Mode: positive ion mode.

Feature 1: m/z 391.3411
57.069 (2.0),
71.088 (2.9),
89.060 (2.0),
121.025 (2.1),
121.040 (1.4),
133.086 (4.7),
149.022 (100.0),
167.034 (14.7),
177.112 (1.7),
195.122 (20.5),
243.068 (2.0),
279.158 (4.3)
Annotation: Composition C22H47O5+; not identified further. This scan alone may not settle the call. Retention time: 159 s.

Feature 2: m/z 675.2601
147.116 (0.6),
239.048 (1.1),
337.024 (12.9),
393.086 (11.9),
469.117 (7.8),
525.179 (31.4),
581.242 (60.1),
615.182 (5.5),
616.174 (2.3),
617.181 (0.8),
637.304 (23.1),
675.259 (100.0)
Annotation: Ion formula probably C33H50KO8P2+. Retention time: 158 s.
Candidates for C33H50O8P2 [M+K]+, with the chance of each: CC(C)(C)c1ccc(OP2(=O)OCC3(CO2)COP(=O)(Oc2ccc(C(C)(C)C)cc2C(C)(C)C)OC3)c(C(C)(C)C)c1, p=0.35 | not listed, p=0.65

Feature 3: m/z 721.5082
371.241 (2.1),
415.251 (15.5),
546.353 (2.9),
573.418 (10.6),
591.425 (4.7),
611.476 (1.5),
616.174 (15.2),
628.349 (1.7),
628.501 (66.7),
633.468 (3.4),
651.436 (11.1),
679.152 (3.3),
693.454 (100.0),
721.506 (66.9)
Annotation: Ion formula probably C36H74NaO12+. Another ion of the same compound would help confirm this. Some main peaks are unassigned, so the spectrum may be mixed. Retention time: 138 s.

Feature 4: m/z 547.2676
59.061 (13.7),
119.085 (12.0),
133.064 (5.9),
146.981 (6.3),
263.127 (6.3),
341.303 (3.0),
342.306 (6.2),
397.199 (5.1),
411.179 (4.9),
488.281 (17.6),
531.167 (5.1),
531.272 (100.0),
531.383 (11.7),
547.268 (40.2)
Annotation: Ion formula probably C25H45N2O7P2+. Another ion of the same compound would help confirm this. Retention time: 130 s.

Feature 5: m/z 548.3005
119.086 (55.2) (C9H11+),
133.065 (16.5) (C9H9O+),
135.080 (2.4),
235.148 (4.2) (C18H19+),
237.163 (1.6),
243.101 (2.6),
263.128 (24.1) (C15H19O4+),
279.123 (1.6),
307.118 (8.0) (C16H19O6+),
397.202 (22.6) (C24H29O5+),
411.181 (12.1) (C24H27O6+),
529.576 (1.9),
531.273 (100.0) (C33H39O6+ (loss of NH3)),
548.301 (22.9) (C33H42NO6+ (precursor))
Annotation: Likely formula C33H38O6 ([M+NH4]+, ion C33H42NO6+). Retention time: 132 s.

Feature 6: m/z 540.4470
89.061 (4.1),
125.000 (0.9),
133.086 (10.7),
177.112 (5.1),
184.074 (6.7) (C9H12O4+•),
221.138 (1.4),
239.149 (1.4),
283.175 (1.8),
327.202 (46.7) (C14H31O8+),
341.306 (1.0),
506.361 (1.9),
523.420 (6.8) (C28H59O8+ (loss of NH3)),
524.371 (1.6),
540.448 (100.0) (C28H62NO8+ (precursor))
Annotation: Likely formula C28H58O8 ([M+NH4]+, ion C28H62NO8+). Retention time: 142 s.
Candidates for C28H58O8 [M+NH4]+, with the chance of each: CCCCCCCCCCCCCCOCCOCCOCCOCCOCCOCCOCCO, p=0.41 | CCCCCCCCCCCCC(C)OCCOCCOCCOCCOCCOCCOCCO (in silico), p=0.06 | not listed, p=0.53

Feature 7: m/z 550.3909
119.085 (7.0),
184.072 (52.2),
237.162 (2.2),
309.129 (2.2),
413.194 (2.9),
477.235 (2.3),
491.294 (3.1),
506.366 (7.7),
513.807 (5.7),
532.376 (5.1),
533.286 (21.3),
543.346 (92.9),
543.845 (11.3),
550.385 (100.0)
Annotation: Composition C28H57NO7P+; not identified further. This scan alone may not settle the call. Retention time: 144 s.

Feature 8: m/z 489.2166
133.085 (3.2),
147.020 (12.4) (C5H8O3P+),
165.030 (5.2) (C5H10O4P+),
175.014 (2.8),
177.111 (1.8),
239.148 (26.4),
241.061 (1.9),
254.981 (1.8),
321.029 (39.5) (C11H15O7P2+),
377.091 (100.0) (C15H23O7P2+),
421.353 (13.6),
433.153 (44.2) (C19H31O7P2+ (loss of C4H8)),
438.379 (20.4),
489.216 (64.6) (C23H39O7P2+ (precursor))
Annotation: Ion formula probably C23H39O7P2+. Another ion of the same compound would help confirm this. Retention time: 129 s.

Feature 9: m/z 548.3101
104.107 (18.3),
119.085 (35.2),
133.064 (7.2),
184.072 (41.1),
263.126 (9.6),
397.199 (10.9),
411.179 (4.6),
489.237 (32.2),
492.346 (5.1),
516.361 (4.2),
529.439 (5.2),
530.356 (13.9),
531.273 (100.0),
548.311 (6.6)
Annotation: Losses from the precursor: C3H9N to 489.237. Small ions: 119.085 C9H11+, 104.107 C5H14NO+. Possible markers: 104.107 (choline). Retention time: 122 s.

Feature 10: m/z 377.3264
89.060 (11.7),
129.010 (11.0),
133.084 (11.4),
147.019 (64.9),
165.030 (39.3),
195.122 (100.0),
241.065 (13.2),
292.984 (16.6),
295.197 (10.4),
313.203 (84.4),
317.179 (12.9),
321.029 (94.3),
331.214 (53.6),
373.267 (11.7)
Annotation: Likely formula C21H44O5 ([M+H]+, ion C21H45O5+). Retention time: 131 s.

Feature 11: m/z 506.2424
147.020 (7.6) (C5H8O3P+),
165.031 (2.3),
175.015 (1.7),
241.062 (1.9),
279.114 (1.1),
321.030 (34.3) (C11H15O7P2+),
335.178 (2.0),
377.093 (100.0) (C15H23O7P2+),
433.155 (55.1) (C19H31O7P2+ (loss of C4H11N)),
459.308 (1.0),
489.218 (93.2) (C23H39O7P2+ (loss of NH3)),
506.244 (17.5) (C23H42NO7P2+ (precursor))
Annotation: Likely formula C23H38O7P2 ([M+NH4]+, ion C23H42NO7P2+). Retention time: 127 s.
Candidates for C23H38O7P2 [M+NH4]+, with the chance of each: CC(C)(C)c1cc(C(C)(C)C)c(OP2OCC3(CO2)COP(=O)(O)OC3)c(C(C)(C)C)c1 (in silico), p=0.18 | not listed, p=0.82

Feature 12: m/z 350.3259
89.060 (20.1),
133.085 (7.0),
151.096 (100.0) (C6H15O4+),
333.300 (20.7) (C19H41O4+ (loss of NH3)),
350.325 (15.7) (C19H44NO4+ (precursor))
Annotation: [M+NH4]+ of C19H40O4; a weak lead is 2-[2-(2-tridecoxyethoxy)ethoxy]ethanol, CCCCCCCCCCCCCOCCOCCOCCO or something close to it. Retention time: 136 s.
Candidates for C19H40O4 [M+NH4]+, with the chance of each: 2-[2-(2-tridecoxyethoxy)ethoxy]ethanol, CCCCCCCCCCCCCOCCOCCOCCO, p=0.51 | not listed, p=0.49

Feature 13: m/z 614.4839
89.060 (2.3) (C4H9O2+),
133.085 (6.7) (C6H13O3+),
177.110 (3.8),
415.252 (23.4) (C18H39O10+),
451.217 (1.8),
473.263 (3.3),
510.352 (2.3),
531.271 (4.3),
532.336 (7.5),
555.166 (2.7),
576.330 (6.4),
576.414 (5.2),
597.456 (6.0) (C31H65O10+ (loss of NH3)),
614.482 (100.0) (C31H68NO10+ (precursor))
Annotation: Likely formula C31H64O10 ([M+NH4]+, ion C31H68NO10+). Retention time: 122 s.
Candidates for C31H64O10 [M+NH4]+, with the chance of each: CCCCCCCCCCCCCOCCOCCOCCOCCOCCOCCOCCOCCOCCO, p=0.07 | CCCCCCCCCCCC(C)OCCOCCOCCOCCOCCOCCOCCOCCOCCO (in silico), p=0.05 | CC(C)CCCCCCCCCCOCCOCCOCCOCCOCCOCCOCCOCCOCCO, p=0.04 | not listed, p=0.84

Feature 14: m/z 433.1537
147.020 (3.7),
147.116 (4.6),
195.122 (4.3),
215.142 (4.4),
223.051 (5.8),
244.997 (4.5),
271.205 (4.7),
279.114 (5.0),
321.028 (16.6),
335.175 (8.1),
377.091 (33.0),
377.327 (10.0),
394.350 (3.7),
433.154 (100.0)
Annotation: Losses from the precursor: C4H8 to 377.091, H3PO4 to 335.175. Retention time: 129 s.

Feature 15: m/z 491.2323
117.009 (3.0),
147.020 (4.0),
165.030 (10.4) (C5H10O4P+),
183.041 (16.3),
229.002 (42.7) (C5H11O6P2+),
308.297 (1.6),
339.289 (14.3) (C21H39O3+),
379.106 (7.9) (C15H25O7P2+),
417.159 (1.9),
435.169 (100.0) (C19H33O7P2+ (loss of C4H8)),
462.297 (5.0),
480.310 (17.9),
480.341 (13.2),
491.232 (11.1) (C23H41O7P2+ (precursor))
Annotation: Ion formula probably C23H41O7P2+. Retention time: 114 s.

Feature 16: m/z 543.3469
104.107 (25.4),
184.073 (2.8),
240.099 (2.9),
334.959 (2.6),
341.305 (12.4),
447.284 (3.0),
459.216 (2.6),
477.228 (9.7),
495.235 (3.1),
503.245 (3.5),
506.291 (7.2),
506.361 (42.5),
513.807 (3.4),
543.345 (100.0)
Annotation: Small ions: 104.107 C5H14NO+. Possible markers: 104.107 (choline). Retention time: 144 s.

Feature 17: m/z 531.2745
119.085 (50.0) (C9H11+),
133.064 (9.7) (C9H9O+),
135.080 (1.0),
184.074 (14.1) (C9H12O4+•),
235.148 (2.3) (C18H19+),
243.101 (1.6),
263.127 (3.9) (C15H19O4+),
307.118 (3.3) (C16H19O6+),
397.201 (6.3) (C24H29O5+),
411.180 (5.1) (C24H27O6+),
506.357 (0.8),
524.371 (12.3),
529.576 (1.1),
531.275 (100.0) (C33H39O6+ (precursor))
Annotation: Ion formula probably C33H39O6+. Another ion of the same compound would help confirm this. Retention time: 129 s.

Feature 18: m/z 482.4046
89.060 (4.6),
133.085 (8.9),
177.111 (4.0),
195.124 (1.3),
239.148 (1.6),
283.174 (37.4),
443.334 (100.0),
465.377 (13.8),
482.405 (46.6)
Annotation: Likely formula C25H52O7 ([M+NH4]+, ion C25H56NO7+). Some main peaks are unassigned, so the spectrum may be mixed. Retention time: 131 s.

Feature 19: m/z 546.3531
86.097 (0.9),
104.107 (0.7),
146.981 (8.0) (C2H5NaO4P+),
341.306 (11.4) (C21H41O3+),
471.305 (1.0),
487.281 (34.0) (C23H45NaO7P+ (loss of C3H9N)),
530.378 (3.2),
544.613 (1.0),
546.355 (100.0) (C26H54NNaO7P+ (precursor))
Annotation: Probably LPC 18:0, C26H54NO7P, as [M+Na]+. Retention time: 137 s.

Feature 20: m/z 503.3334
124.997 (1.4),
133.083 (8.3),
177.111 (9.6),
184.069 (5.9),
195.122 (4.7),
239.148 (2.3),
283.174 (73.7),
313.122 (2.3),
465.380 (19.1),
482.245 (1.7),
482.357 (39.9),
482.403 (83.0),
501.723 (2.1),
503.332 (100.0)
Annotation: Composition C25H52KO7+; not identified further. Another ion of the same compound would help confirm this. Retention time: 121 s.

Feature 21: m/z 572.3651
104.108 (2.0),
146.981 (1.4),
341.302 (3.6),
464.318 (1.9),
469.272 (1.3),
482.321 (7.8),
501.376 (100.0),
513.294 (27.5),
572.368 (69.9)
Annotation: Ion formula probably C28H56NNaO7P+. This scan alone may not settle the call. Retention time: 156 s.

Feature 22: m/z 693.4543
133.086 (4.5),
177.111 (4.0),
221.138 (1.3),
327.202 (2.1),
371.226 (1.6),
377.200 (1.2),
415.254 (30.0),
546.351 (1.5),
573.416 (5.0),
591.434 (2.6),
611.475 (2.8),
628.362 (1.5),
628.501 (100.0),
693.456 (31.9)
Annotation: Ion formula probably C34H70KO11+. Another ion of the same compound would help confirm this. Some main peaks are unassigned, so the spectrum may be mixed. Retention time: 138 s.

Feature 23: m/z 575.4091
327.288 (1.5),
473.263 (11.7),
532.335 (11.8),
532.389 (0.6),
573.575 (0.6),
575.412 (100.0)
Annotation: Ion formula probably C29H60NaO9+. Another ion of the same compound would help confirm this. Retention time: 117 s.

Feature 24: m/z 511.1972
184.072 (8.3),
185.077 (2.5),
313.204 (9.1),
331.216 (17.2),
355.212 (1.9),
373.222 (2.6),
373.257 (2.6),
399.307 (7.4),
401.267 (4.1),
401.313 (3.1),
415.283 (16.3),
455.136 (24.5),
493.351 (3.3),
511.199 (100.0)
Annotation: Losses from the precursor: C4H8 to 455.136. Retention time: 134 s.

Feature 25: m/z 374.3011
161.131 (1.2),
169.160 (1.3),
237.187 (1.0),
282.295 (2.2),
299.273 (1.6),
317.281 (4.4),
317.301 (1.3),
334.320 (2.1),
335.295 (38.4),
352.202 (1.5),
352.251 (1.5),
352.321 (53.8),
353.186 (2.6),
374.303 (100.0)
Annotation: Ion formula probably C22H41NNaO2+. Another ion of the same compound would help confirm this. Retention time: 124 s.

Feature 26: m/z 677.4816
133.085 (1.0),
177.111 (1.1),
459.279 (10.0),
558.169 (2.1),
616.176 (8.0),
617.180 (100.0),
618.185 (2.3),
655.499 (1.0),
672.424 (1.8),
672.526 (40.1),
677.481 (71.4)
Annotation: Ion formula probably C34H70NaO11+. Another ion of the same compound would help confirm this. Some main peaks are unassigned, so the spectrum may be mixed. Retention time: 135 s.

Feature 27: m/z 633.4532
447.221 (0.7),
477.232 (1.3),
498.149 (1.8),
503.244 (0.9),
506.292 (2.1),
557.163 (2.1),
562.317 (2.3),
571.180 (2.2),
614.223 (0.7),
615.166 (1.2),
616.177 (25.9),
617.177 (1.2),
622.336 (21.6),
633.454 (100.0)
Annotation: Ion formula probably C32H66NaO10+. Another ion of the same compound would help confirm this. Retention time: 141 s.

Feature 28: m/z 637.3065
239.045 (0.7),
337.024 (6.7),
393.086 (7.3) (C15H23O8P2+),
469.117 (4.2) (C21H27O8P2+),
525.180 (22.9) (C25H35O8P2+),
531.274 (1.0),
581.242 (74.7) (C29H43O8P2+ (loss of C4H8)),
635.268 (1.1),
637.304 (100.0) (C33H51O8P2+ (precursor))
Annotation: Ion formula probably C33H51O8P2+. Another ion of the same compound would help confirm this. Retention time: 158 s.

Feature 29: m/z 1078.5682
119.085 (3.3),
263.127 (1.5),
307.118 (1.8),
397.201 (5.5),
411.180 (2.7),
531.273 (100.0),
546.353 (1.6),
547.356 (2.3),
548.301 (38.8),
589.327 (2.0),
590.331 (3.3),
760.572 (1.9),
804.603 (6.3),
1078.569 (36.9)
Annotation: Ion formula probably C66H80NO12+. Another ion of the same compound would help confirm this. Some main peaks are unassigned, so the spectrum may be mixed. Retention time: 130 s.

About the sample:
Source: Mus musculus
Run details: time: 10 months; treatment: maternal Mediterranean diet plus BPA; material: plasma
Dataset: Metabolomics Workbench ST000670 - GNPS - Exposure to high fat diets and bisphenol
